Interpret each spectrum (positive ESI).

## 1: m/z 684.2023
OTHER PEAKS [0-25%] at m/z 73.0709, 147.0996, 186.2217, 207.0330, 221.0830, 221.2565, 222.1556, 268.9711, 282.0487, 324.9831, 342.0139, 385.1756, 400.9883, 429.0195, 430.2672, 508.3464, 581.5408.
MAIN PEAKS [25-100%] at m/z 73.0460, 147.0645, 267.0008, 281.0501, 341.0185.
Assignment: Reads as siloxane background ion. Confidence 0.95. It comes off at 7.0 min.

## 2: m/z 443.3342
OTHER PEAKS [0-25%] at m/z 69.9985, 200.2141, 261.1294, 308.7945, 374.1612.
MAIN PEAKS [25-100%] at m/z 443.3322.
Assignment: Tentative composition C23H48NaO6+. Class: Organooxygen compounds. Confidence 0.63. It comes off at 6.7 min.
Structure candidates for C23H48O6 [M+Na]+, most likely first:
  2-[2-[2-[2-(2-tridecoxyethoxy)ethoxy]ethoxy]ethoxy]ethanol, CCCCCCCCCCCCCOCCOCCOCCOCCOCCO 0.26
  not listed 0.74

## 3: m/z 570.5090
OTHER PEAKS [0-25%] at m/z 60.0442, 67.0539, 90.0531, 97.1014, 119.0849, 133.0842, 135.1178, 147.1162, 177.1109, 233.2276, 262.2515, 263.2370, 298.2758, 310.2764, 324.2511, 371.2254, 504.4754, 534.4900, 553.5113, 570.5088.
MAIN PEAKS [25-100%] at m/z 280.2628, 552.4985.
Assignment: Losses from the precursor: H2O to 552.4985. A weak lead: Cer 34:1;O4, C34H67NO5, [M+H]+. Confidence 0.62. It comes off at 6.7 min.

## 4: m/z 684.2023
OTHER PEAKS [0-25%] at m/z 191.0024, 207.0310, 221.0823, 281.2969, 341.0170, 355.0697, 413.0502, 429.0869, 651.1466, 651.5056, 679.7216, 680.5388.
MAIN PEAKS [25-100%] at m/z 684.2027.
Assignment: Reads as siloxane background ion. A better scan would help confirm this. Confidence 0.93. It comes off at 6.9 min.

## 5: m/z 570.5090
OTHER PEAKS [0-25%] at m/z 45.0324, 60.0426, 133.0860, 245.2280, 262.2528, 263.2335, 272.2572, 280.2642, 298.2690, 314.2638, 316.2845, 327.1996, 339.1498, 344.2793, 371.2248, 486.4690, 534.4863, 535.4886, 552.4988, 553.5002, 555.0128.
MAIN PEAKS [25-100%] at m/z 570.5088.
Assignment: Losses from the precursor: 2 H2O to 534.4863. A weak lead: Cer 34:1;O4, C34H67NO5, [M+H]+. A better scan would help confirm this. Confidence 0.54. It comes off at 6.7 min.

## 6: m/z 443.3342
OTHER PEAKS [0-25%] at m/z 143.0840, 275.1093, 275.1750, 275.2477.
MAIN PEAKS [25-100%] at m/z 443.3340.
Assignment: Tentative composition C23H48NaO6+. A better scan would help confirm this. It comes off at 6.8 min.

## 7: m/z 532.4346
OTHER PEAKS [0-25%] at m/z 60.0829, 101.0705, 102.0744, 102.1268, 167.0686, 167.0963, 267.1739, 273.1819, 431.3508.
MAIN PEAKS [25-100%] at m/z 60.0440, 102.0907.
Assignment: Small ions: 102.1268 C6H16N+, 101.0705 C4H9N2O+, 60.0440 C2H6NO+. It comes off at 7.0 min.

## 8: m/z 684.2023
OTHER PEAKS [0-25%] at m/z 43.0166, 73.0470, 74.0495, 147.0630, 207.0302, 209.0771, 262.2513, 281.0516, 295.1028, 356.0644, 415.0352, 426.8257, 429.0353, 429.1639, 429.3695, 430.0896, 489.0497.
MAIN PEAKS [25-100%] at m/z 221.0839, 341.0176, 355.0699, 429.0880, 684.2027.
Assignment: Reads as siloxane background ion. Confidence 0.95. It comes off at 6.9 min.

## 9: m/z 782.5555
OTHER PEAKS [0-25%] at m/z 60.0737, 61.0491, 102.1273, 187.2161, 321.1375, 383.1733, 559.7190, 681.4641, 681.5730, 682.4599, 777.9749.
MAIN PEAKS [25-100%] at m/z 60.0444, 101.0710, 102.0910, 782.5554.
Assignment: Small ions: 102.1273 C6H16N+, 101.0710 C4H9N2O+, 60.0444 C2H6NO+. It comes off at 7.0 min.

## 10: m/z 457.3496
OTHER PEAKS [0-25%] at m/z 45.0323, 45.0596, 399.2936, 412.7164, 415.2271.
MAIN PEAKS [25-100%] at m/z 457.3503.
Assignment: Tentative composition C24H50NaO6+. A better scan would help confirm this. Confidence 0.79. It comes off at 6.9 min.
Structure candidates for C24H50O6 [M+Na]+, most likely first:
  CCCCCCCCCCCCCCOCCOCCOCCOCCOCCO 0.16
  not listed 0.84

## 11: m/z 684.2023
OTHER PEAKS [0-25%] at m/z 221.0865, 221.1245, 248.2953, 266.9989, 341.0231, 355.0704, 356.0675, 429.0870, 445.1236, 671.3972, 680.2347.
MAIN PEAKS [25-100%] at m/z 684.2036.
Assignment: Reads as siloxane background ion. A better scan would help confirm this. Confidence 0.93. It comes off at 7.0 min.

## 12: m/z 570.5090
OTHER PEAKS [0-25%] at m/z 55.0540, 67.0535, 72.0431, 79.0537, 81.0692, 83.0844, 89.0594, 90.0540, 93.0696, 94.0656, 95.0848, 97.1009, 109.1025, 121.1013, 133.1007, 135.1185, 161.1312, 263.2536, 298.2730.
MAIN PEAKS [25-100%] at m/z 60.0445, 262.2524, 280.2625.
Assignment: Likely the lipid Cer 34:1;O4 (C34H67NO5, [M+H]+). Confidence 0.74. It comes off at 6.7 min.

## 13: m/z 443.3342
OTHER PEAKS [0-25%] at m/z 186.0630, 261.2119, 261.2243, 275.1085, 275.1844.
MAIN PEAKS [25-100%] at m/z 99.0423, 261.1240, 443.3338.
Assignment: Tentative composition C23H48NaO6+. A better scan would help confirm this. It comes off at 6.9 min.

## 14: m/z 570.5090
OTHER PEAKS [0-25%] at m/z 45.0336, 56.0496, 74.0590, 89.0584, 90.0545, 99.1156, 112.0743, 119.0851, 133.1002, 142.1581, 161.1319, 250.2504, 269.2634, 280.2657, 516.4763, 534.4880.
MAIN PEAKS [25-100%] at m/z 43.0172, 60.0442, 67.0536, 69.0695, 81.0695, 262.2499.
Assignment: Losses from the precursor: 2 H2O to 534.4880, 3 H2O to 516.4763. A weak lead: Cer 34:1;O4, C34H67NO5, [M+H]+. A better scan would help confirm this. Confidence 0.54. It comes off at 6.7 min.

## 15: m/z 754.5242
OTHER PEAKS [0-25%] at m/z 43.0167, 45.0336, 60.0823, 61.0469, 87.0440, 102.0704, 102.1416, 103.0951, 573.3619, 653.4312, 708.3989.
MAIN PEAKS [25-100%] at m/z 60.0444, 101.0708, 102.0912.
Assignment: Small ions: 102.0912 C5H12NO+, 101.0708 C4H9N2O+, 87.0440 C4H7O2+, 60.0444 C2H6NO+. It comes off at 6.7 min.

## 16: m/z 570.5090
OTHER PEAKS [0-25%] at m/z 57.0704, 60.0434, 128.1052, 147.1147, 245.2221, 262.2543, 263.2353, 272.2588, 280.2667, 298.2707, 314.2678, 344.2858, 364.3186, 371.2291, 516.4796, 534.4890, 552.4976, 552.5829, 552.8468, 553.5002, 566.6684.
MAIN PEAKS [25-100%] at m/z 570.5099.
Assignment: Losses from the precursor: H2O to 552.4976. A weak lead: Cer 34:1;O4, C34H67NO5, [M+H]+. A better scan would help confirm this. Confidence 0.54. It comes off at 6.7 min.

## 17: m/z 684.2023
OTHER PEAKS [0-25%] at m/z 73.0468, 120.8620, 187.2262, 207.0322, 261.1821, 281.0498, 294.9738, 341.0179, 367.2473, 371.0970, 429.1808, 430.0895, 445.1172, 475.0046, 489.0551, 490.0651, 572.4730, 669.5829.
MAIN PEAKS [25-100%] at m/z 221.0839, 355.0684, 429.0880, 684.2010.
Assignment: Reads as siloxane background ion. Confidence 0.95. It comes off at 6.9 min.

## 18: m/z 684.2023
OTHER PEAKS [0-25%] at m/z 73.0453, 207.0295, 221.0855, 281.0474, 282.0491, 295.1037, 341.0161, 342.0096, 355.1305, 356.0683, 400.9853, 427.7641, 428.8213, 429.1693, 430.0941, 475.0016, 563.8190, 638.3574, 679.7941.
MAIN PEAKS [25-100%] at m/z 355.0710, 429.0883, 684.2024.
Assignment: Reads as siloxane background ion. Confidence 0.95. It comes off at 6.9 min.

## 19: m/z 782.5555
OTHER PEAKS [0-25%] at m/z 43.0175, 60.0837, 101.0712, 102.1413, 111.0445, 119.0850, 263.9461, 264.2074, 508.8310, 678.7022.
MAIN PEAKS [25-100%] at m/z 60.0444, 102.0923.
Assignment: Small ions: 119.0850 C9H11+, 101.0712 C4H9N2O+, 60.0444 C2H6NO+, 43.0175 C2H3O+. It comes off at 7.0 min.

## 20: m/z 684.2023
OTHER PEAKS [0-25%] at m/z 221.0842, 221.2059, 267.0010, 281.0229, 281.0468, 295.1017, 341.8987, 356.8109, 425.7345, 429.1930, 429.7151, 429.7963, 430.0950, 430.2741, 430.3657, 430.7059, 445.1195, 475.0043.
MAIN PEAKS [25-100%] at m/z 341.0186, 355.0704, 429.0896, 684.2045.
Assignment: Reads as siloxane background ion. Confidence 0.95. It comes off at 7.0 min.

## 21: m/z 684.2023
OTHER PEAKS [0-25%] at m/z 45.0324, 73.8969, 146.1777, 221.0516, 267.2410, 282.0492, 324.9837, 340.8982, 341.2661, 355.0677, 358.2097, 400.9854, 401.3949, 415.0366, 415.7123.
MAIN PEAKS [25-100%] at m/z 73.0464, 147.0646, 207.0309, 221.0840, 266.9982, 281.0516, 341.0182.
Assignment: Reads as siloxane background ion. Confidence 0.95. It comes off at 6.9 min.

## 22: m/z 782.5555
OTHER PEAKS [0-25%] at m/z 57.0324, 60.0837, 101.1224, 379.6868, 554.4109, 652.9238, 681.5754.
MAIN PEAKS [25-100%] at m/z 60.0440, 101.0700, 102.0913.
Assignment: Small ions: 102.0913 C5H12NO+, 101.0700 C4H9N2O+, 60.0440 C2H6NO+, 57.0324 C3H5O+. It comes off at 7.0 min.

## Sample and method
Organism: Thapsia garganica
Preparation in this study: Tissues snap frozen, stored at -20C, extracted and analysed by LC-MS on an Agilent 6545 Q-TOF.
Title: Thapsia Chemical Defense
